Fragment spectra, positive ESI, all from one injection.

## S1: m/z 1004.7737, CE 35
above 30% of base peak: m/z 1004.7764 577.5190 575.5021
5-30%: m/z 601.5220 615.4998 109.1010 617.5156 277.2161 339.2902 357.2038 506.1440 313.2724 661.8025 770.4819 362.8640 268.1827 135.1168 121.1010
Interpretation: Fragments with one fitting formula: 135.1168 C10H15+, 121.1010 C9H13+, 109.1010 C8H13+. Eluted at 487 s.

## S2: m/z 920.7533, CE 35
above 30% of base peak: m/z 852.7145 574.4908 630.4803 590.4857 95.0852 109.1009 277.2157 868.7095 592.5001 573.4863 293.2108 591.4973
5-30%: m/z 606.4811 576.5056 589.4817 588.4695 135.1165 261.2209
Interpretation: Tentative composition C55H102NO9+. This scan alone may not settle the call. Eluted at 486 s.

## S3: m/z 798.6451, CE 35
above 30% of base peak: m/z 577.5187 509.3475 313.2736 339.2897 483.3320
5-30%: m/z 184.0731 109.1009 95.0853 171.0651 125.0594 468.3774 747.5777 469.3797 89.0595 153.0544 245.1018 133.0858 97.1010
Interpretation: Fragments with one fitting formula: 171.0651 C8H11O4+, 153.0544 C8H9O3+, 133.0858 C6H13O3+, 125.0594 C7H9O2+, 109.1009 C8H13+, 97.1010 C7H13+, 95.0853 C7H11+, 89.0595 C4H9O2+. Eluted at 485 s.

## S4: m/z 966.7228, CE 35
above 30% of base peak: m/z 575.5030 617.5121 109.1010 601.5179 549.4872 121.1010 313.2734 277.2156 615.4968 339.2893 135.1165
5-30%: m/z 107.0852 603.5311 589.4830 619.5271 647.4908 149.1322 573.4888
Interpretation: Fragments with one fitting formula: 149.1322 C11H17+, 135.1165 C10H15+, 121.1010 C9H13+, 109.1010 C8H13+, 107.0852 C8H11+. The spectrum may be mixed. Eluted at 484 s.

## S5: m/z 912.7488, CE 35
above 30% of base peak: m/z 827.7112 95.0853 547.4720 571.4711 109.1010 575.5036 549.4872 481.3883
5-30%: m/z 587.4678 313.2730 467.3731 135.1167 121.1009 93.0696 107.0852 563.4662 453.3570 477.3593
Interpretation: Fragments with one fitting formula: 135.1167 C10H15+, 121.1009 C9H13+, 109.1010 C8H13+, 107.0852 C8H11+, 95.0853 C7H11+, 93.0696 C7H9+. Eluted at 484 s.

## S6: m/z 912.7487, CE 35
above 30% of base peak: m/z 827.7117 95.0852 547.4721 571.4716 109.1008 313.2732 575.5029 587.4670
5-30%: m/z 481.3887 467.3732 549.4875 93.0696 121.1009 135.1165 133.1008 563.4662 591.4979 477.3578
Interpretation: Fragments with one fitting formula: 135.1165 C10H15+, 133.1008 C10H13+, 121.1009 C9H13+, 109.1008 C8H13+, 95.0852 C7H11+, 93.0696 C7H9+. Eluted at 487 s.

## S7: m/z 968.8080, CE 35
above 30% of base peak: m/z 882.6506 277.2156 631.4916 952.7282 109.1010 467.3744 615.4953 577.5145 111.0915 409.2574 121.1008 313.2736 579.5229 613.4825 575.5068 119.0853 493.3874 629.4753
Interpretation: Fragments with one fitting formula: 121.1008 C9H13+, 119.0853 C9H11+, 111.0915 C6H11N2+, 109.1010 C8H13+. Eluted at 486 s.

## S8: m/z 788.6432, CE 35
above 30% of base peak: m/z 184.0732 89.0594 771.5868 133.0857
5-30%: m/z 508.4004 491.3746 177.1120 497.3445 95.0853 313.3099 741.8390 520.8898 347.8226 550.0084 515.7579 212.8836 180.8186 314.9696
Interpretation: Fragments with one fitting formula: 133.0857 C6H13O3+, 95.0853 C7H11+, 89.0594 C4H9O2+. Commonly read as 133.0857 (polyethylene glycol unit), 89.0594 (polyethylene glycol unit), though other structures fit. The spectrum may be mixed. Eluted at 485 s.

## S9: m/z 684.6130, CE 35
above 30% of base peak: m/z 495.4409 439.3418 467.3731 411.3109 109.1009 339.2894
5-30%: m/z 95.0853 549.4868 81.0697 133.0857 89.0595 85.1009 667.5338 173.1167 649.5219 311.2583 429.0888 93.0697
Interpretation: Likely formula C41H78O6 ([M+NH4]+, ion C41H82NO6+). Much of the strong signal is not assigned to this ion. The spectrum may be mixed. Eluted at 486 s.

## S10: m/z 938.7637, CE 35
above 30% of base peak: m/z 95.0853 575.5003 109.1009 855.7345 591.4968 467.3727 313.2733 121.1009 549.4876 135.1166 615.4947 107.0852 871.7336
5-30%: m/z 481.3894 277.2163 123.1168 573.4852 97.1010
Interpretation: Fragments with one fitting formula: 135.1166 C10H15+, 123.1168 C9H15+, 121.1009 C9H13+, 109.1009 C8H13+, 107.0852 C8H11+, 97.1010 C7H13+, 95.0853 C7H11+. Eluted at 488 s.

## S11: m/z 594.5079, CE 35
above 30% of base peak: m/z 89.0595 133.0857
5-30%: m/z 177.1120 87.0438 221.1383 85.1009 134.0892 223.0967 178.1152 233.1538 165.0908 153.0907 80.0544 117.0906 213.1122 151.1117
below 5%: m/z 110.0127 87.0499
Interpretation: Fragments with one fitting formula: 165.0908 C10H13O2+, 151.1117 C10H15O+, 133.0857 C6H13O3+, 117.0906 C6H13O2+, 89.0595 C4H9O2+, 87.0438 C4H7O2+, 85.1009 C6H13+. Commonly read as 133.0857 (polyethylene glycol unit), 89.0595 (polyethylene glycol unit), though other structures fit. The spectrum may be mixed. Eluted at 483 s.

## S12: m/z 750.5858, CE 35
above 30% of base peak: m/z 601.5187 [C39H69O4+] 715.5516 [C44H75O7+ loss of H2O + NH3] 451.3058 [C26H43O6+] 184.1330 [C10H18NO2+] 453.3212 [C26H45O6+] 575.5011 [C37H67O4+] 479.3733 [C29H51O5+] 549.4869 [C35H65O4+]
5-30%: m/z 339.2896 [C21H39O3+] 479.3365 [C28H47O6+] 95.0853 [C7H11+] 494.3849 [C29H52NO5+] 109.1010 [C8H13+] 135.1165 [C10H15+] 337.2739 [C21H37O3+] 547.4720 [C35H63O4+] 459.3112 477.3575 [C29H49O5+]
Interpretation: Tentative composition C44H80NO8+. Estimated probability 0.76. The spectrum may be mixed. Eluted at 487 s.

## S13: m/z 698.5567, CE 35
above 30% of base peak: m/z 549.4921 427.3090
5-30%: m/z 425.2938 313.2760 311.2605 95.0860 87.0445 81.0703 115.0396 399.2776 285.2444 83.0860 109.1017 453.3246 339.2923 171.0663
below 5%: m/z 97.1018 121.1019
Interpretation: Tentative composition C40H76NO8+. This scan alone may not settle the call. Eluted at 484 s.

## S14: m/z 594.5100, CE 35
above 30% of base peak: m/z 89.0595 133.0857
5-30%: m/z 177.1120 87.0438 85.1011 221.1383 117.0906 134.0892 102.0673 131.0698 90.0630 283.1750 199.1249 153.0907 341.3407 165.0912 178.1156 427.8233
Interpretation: Fragments with one fitting formula: 165.0912 C10H13O2+, 133.0857 C6H13O3+, 131.0698 C6H11O3+, 117.0906 C6H13O2+, 89.0595 C4H9O2+, 87.0438 C4H7O2+, 85.1011 C6H13+. Commonly read as 133.0857 (polyethylene glycol unit), 89.0595 (polyethylene glycol unit), though other structures fit. The spectrum may be mixed. Eluted at 487 s.

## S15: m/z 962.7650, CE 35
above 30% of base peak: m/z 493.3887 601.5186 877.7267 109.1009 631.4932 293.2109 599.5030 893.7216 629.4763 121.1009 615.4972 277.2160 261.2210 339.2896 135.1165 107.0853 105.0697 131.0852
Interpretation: Fragments with one fitting formula: 135.1165 C10H15+, 131.0852 C10H11+, 121.1009 C9H13+, 109.1009 C8H13+, 107.0853 C8H11+, 105.0697 C8H9+. Eluted at 486 s.

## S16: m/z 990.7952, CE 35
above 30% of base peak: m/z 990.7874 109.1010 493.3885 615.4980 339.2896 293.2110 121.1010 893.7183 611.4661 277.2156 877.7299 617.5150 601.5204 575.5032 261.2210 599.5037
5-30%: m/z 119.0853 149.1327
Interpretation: Fragments with one fitting formula: 149.1327 C11H17+, 121.1010 C9H13+, 119.0853 C9H11+, 109.1010 C8H13+. Eluted at 487 s.

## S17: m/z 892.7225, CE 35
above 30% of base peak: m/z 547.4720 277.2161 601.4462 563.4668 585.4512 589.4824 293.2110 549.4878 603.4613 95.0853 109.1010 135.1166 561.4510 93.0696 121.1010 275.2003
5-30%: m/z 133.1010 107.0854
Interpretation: Fragments with one fitting formula: 135.1166 C10H15+, 133.1010 C10H13+, 121.1010 C9H13+, 109.1010 C8H13+, 107.0854 C8H11+, 95.0853 C7H11+, 93.0696 C7H9+. Eluted at 484 s.

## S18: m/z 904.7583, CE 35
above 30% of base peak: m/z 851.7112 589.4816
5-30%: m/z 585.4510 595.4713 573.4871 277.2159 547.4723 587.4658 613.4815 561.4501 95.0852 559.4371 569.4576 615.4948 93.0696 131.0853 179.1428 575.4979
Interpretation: Fragments with one fitting formula: 131.0853 C10H11+, 95.0852 C7H11+, 93.0696 C7H9+. Eluted at 484 s.

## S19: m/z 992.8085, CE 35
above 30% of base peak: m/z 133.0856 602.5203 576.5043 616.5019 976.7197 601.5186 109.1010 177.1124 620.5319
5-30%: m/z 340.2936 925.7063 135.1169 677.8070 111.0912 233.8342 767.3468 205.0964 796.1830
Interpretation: Fragments with one fitting formula: 135.1169 C10H15+, 133.0856 C6H13O3+, 111.0912 C6H11N2+, 109.1010 C8H13+. Commonly read as 133.0856 (polyethylene glycol unit), though other structures fit. Eluted at 484 s.

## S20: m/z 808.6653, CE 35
above 30% of base peak: m/z 509.3469 [C29H49O7+] 535.3627 577.5185 [C37H69O4+] 575.5032 [C37H67O4+] 808.6635 [C48H90NO8+ (precursor)]
5-30%: m/z 151.0751 [C9H11O2+] 549.4877 [C35H65O4+] 95.0853 [C7H11+] 603.5337 [C39H71O4+] 105.0696 [C8H9+] 135.1167 [C10H15+] 493.3899 109.1009 [C8H13+] 121.1009 [C9H13+] 537.3799 576.5076 93.0697 [C7H9+] 507.3907 [C30H53NO5+•]
Interpretation: Tentative composition C48H90NO8+. Eluted at 485 s.

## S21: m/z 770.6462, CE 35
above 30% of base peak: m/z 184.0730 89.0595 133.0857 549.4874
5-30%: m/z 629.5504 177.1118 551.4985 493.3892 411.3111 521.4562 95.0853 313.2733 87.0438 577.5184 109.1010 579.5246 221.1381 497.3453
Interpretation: Fragments with one fitting formula: 133.0857 C6H13O3+, 109.1010 C8H13+, 95.0853 C7H11+, 89.0595 C4H9O2+, 87.0438 C4H7O2+. Commonly read as 133.0857 (polyethylene glycol unit), 89.0595 (polyethylene glycol unit), though other structures fit. The spectrum may be mixed. Eluted at 485 s.

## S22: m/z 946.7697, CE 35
above 30% of base peak: m/z 293.2108 [C18H29O3+] 629.4766 [C39H65O6+] 277.2158 [C18H29O2+] 617.5132 [C39H69O5+] 589.4818 [C37H65O5+] 631.4928 [C39H67O6+] 615.4980 [C39H67O5+] 877.7274
5-30%: m/z 95.0852 [C7H11+] 135.1165 [C10H15+] 261.2208 [C18H29O+] 611.4672 109.1009 [C8H13+] 339.2892 [C21H39O3+] 601.5179 [C39H69O4+] 493.3880 [C30H53O5+] 893.7222 [C57H97O7+ loss of 2 H2O + NH3] 107.0853 [C8H11+]
Interpretation: Tentative composition C57H104NO9+. Eluted at 486 s.

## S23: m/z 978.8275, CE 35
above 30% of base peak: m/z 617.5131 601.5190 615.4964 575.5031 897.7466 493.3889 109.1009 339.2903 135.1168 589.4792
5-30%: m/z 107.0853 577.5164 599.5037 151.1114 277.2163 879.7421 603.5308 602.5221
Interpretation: Fragments with one fitting formula: 151.1114 C10H15O+, 135.1168 C10H15+, 109.1009 C8H13+, 107.0853 C8H11+. The spectrum may be mixed. Eluted at 486 s.

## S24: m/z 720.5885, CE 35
above 30% of base peak: m/z 184.0745 [C12H10NO+]
5-30%: m/z 605.5554 720.5930 [C40H83NO7P+ (precursor)] 86.0968 [C5H12N+] 283.2648 125.0003 [C2H6O4P+]
below 5%: m/z 401.8598 366.7935 379.8358
Interpretation: Likely the lipid PC O-32:0 (C40H82NO7P, [M+H]+). Estimated probability 0.87. Eluted at 486 s.

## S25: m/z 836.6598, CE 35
above 30% of base peak: m/z 575.5035 [C37H67O4+] 563.3945 [C33H55O7+] 537.3790 [C31H53O7+] 539.3940 [C31H55O7+] 283.1538 [C15H23O5+] 783.6135 [C49H83O7+ loss of 2 H2O + NH3] 545.3840
5-30%: m/z 565.4103 [C33H57O7+] 519.3676 [C31H51O6+] 521.3840 [C31H53O6+] 547.3989 [C33H55O6+] 265.1433 [C15H21O4+] 163.1115 [C11H15O+] 191.1064 [C12H15O2+] 181.1220 [C11H17O2+] 95.0853 [C7H11+] 109.1009 [C8H13+] 121.1009 [C9H13+]
Interpretation: Tentative composition C49H90NO9+. Eluted at 484 s.

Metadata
Source: Homo sapiens
Instrument: Obitrap ID-X Tribrid
Study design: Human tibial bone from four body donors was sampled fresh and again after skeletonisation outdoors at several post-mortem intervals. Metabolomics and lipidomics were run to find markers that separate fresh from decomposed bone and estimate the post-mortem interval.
Clinical group: deceased body donor
Material: tibial bone
Decomposition stage: Fresh
Time: 2-10 days (fresh, pre-placement)
Method: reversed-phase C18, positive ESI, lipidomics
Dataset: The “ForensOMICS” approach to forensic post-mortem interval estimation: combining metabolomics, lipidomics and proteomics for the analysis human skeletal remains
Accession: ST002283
